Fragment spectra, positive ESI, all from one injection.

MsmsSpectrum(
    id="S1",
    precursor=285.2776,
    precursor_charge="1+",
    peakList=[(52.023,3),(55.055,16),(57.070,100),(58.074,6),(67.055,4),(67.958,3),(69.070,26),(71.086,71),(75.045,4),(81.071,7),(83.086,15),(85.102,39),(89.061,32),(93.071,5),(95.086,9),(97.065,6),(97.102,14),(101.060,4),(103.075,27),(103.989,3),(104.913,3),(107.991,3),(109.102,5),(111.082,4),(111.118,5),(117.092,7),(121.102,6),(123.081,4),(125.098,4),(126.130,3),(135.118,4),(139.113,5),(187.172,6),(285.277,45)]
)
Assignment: [M+H]+ of C18H36O2; a weak lead is stearic acid, CCCCCCCCCCCCCCCCCC(=O)O or something close to it. (p = 0.52). Retention time: 0.0 min.
Peak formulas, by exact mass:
55.055 C4H7+
57.070 C4H9+
69.070 C5H9+
71.086 C5H11+
75.045 C3H7O2+
81.071 C6H9+
83.086 C6H11+
85.102 C6H13+
93.071 C7H9+
95.086 C7H11+
97.065 C6H9O+
97.102 C7H13+
101.060 C5H9O2+
103.075 C5H11O2+
109.102 C8H13+
111.082 C7H11O+
111.118 C8H15+
117.092 C6H13O2+
121.102 C9H13+
285.277 precursor
Ranked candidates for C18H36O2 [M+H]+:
52% stearic acid, CCCCCCCCCCCCCCCCCC(=O)O
6% ethyl hexadecanoate, CCCCCCCCCCCCCCCC(=O)OCC
42% not listed

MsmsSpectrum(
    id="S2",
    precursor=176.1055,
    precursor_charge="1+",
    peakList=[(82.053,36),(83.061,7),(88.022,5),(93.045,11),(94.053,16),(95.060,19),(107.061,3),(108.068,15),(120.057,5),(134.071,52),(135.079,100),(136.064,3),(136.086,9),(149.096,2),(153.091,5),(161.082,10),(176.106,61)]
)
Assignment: Tentative composition C11H14NO+. A better scan would help confirm this. (p = 0.81). Retention time: 0.0 min.
Peak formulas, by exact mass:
135.079 C9H11O+ (loss of C2H3N)
176.106 precursor

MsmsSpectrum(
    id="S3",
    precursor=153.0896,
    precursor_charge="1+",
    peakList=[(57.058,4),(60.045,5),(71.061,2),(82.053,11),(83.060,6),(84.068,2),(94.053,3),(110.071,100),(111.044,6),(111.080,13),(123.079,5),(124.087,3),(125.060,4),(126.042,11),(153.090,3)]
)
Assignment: Likely formula C9H12O2 ([M+H]+, ion C9H13O2+). Retention time: 0.1 min.

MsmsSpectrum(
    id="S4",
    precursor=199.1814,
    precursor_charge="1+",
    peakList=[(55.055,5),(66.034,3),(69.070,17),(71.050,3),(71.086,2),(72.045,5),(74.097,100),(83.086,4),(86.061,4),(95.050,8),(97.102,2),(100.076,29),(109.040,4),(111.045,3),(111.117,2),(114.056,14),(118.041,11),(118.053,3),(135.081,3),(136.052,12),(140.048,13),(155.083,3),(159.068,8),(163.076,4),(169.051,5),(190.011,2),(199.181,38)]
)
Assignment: Likely formula C11H22N2O ([M+H]+, ion C11H23N2O+). Class: Organic carbonic acids and derivatives. (p = 0.82). Retention time: 0.1 min.
Peak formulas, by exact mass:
55.055 C4H7+
69.070 C5H9+
72.045 C3H6NO+
74.097 C4H12N+
83.086 C6H11+
86.061 C4H8NO+
95.050 C6H7O+
100.076 C5H10NO+ (loss of C6H13N)
199.181 precursor
Ranked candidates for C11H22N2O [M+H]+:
19% 3-cyclohexyl-1,1-diethylurea, CCN(CC)C(=O)NC1CCCCC1
81% not listed

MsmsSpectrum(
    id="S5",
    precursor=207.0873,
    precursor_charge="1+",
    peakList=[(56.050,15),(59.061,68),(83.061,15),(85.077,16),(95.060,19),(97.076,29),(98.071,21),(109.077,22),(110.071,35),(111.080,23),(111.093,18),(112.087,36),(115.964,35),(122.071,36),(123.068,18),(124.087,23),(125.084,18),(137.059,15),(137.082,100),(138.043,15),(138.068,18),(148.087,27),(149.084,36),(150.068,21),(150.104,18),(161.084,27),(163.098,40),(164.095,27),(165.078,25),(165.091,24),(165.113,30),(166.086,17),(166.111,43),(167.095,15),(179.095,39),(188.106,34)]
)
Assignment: Composition C9H11N4O2+; not identified further. A better scan would help confirm this. (p = 0.97). Retention time: 0.1 min.
Peak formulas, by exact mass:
56.050 C3H6N+
59.061 C2H7N2+
83.061 C4H7N2+
95.060 C5H7N2+
97.076 C5H9N2+
98.071 C4H8N3+
109.077 C6H9N2+ (loss of C3H2N2O2)
110.071 C5H8N3+ (loss of C4H3NO2)
111.080 C7H11O+ (loss of C2N4O)
111.093 C6H11N2+ (loss of C3N2O2)
122.071 C6H8N3+ (loss of C3H3NO2)
124.087 C6H10N3+ (loss of C3HNO2)
137.082 C6H9N4+ (loss of C3H2O2)
148.087 C8H10N3+ (loss of CHNO2)
163.098 C8H11N4+ (loss of CO2)

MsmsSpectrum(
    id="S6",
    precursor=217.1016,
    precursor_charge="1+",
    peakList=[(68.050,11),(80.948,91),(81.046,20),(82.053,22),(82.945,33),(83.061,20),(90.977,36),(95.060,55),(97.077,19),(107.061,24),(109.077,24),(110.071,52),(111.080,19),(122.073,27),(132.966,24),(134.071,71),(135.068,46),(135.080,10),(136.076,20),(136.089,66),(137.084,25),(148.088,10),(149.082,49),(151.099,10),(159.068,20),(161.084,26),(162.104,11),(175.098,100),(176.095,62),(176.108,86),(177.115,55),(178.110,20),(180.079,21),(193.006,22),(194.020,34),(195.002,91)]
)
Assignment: Unknown. Retention time: 0.1 min.

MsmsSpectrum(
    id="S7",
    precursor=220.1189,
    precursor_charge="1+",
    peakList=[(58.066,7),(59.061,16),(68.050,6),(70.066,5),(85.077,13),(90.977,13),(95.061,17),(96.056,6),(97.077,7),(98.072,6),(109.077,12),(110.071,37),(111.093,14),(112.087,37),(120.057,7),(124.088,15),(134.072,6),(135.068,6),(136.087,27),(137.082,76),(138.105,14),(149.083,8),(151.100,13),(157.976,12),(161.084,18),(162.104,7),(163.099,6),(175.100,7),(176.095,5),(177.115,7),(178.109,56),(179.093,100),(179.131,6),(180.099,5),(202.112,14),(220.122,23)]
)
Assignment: Tentative composition C10H14N5O+. (p = 0.69). Retention time: 0.1 min.
Peak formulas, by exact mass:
58.066 C3H8N+
59.061 C2H7N2+
68.050 C4H6N+
70.066 C4H8N+
85.077 C4H9N2+
95.061 C5H7N2+
96.056 C4H6N3+
97.077 C5H9N2+
98.072 C4H8N3+
109.077 C6H9N2+
110.071 C5H8N3+
111.093 C6H11N2+
112.087 C5H10N3+
120.057 C6H6N3+
134.072 C7H8N3+ (loss of C3H6N2O)
136.087 C7H10N3+ (loss of C3H4N2O)
137.082 C6H9N4+ (loss of C4H5NO)
149.083 C7H9N4+ (loss of C3H5NO)
162.104 C9H12N3+ (loss of CH2N2O)
178.109 C8H12N5+ (loss of C2H2O)
179.093 C8H11N4O+ (loss of C2H3N)
220.122 precursor

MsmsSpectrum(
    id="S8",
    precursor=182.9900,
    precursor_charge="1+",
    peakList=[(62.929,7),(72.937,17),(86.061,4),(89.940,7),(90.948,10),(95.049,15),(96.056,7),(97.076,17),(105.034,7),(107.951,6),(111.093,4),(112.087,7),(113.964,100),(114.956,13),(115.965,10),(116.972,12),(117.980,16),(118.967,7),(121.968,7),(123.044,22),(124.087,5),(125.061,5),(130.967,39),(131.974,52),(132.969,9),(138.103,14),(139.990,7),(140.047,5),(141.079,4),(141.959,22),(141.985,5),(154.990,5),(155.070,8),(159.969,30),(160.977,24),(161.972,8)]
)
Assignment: Reads as inorganic or metal-containing ion. (p = 0.80). Retention time: 0.1 min.

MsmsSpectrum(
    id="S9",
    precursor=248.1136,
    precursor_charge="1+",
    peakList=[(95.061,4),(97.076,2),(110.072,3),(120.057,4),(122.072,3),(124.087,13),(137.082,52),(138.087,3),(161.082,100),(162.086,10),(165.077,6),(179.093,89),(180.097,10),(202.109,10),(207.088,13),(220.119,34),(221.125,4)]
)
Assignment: Tentative composition C11H14N5O2+. (p = 0.61). Retention time: 0.1 min.
Peak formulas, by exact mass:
95.061 C5H7N2+
124.087 C6H10N3+
137.082 C6H9N4+
161.082 C8H9N4+ (loss of C3H5NO2)
165.077 C7H9N4O+ (loss of C4H5NO)
179.093 C8H11N4O+ (loss of C3H3NO)
202.109 C10H12N5+ (loss of CH2O2)
207.088 C9H11N4O2+ (loss of C2H3N)
220.119 C10H14N5O+ (loss of CO)

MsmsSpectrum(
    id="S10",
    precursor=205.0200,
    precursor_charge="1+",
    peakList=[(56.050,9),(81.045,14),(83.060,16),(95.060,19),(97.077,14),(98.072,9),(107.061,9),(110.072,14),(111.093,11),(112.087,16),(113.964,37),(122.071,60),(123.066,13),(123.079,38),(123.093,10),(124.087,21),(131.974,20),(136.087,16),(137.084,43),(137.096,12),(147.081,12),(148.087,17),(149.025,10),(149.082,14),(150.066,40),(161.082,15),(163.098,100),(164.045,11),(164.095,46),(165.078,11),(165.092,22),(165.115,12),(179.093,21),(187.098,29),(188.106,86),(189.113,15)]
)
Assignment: No confident match or formula. Retention time: 0.1 min.

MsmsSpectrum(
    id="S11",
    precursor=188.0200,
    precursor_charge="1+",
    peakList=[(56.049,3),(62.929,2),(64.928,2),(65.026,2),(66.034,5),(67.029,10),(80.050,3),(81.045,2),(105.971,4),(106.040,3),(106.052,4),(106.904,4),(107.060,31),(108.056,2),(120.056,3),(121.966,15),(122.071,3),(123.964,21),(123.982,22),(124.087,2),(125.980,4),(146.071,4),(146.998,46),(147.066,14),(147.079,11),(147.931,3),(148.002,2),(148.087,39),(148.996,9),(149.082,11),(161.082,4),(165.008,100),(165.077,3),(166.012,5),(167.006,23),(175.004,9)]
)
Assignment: Likely calcium adduct ion: CaC3H11NO4Na+. (p = 0.76). Retention time: 0.1 min.

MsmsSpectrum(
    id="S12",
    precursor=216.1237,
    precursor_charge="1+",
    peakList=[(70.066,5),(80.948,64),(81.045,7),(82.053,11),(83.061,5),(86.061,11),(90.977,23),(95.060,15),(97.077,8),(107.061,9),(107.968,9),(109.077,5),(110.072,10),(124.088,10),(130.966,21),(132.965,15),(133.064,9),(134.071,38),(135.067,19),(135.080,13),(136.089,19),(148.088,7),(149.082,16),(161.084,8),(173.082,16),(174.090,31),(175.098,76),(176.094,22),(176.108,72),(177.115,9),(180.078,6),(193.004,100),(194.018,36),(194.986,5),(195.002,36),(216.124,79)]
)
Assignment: Tentative composition C10H18NO4+. A better scan would help confirm this. Some main peaks are unassigned, so the spectrum may be mixed. Retention time: 0.1 min.

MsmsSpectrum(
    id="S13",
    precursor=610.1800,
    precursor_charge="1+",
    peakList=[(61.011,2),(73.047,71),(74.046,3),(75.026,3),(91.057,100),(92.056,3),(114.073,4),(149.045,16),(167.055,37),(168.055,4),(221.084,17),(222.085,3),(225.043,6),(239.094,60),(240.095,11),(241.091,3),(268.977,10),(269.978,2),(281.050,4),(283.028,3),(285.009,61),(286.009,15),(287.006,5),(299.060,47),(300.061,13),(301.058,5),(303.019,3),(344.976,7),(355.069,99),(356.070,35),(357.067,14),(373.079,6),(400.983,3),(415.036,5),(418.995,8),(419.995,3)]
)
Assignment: Reads as siloxane background ion. (p = 0.95). Retention time: 0.1 min.

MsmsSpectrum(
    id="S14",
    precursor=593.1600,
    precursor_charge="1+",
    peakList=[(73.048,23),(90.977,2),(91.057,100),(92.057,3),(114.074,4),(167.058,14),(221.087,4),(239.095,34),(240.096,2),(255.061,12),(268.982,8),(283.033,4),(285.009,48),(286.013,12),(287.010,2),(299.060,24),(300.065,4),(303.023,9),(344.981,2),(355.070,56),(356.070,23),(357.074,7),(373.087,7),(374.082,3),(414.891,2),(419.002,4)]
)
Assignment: Reads as siloxane background ion. (p = 0.95). Retention time: 0.2 min.

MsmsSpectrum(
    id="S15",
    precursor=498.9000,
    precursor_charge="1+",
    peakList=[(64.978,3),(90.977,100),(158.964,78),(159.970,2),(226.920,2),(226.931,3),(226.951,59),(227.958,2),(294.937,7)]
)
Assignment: Likely salt cluster ion: C7H3O10F6Na6+. (p = 0.96). Retention time: 0.2 min.

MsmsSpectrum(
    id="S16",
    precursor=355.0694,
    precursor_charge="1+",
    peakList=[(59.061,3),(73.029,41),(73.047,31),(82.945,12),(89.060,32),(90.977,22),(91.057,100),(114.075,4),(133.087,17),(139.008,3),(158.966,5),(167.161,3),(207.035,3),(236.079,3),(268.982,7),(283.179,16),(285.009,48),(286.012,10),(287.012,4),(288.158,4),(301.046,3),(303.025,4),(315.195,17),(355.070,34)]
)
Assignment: Unassigned. Retention time: 0.2 min.

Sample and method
Acquired on: Q Exactive
Preparation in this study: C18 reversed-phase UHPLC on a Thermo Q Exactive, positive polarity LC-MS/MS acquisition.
Method: C18 RP-UHPLC, positive mode, Q Exactive
Run type: pooled QC
Dataset: ONR HumanStudy
Tags: Sleep
Accession: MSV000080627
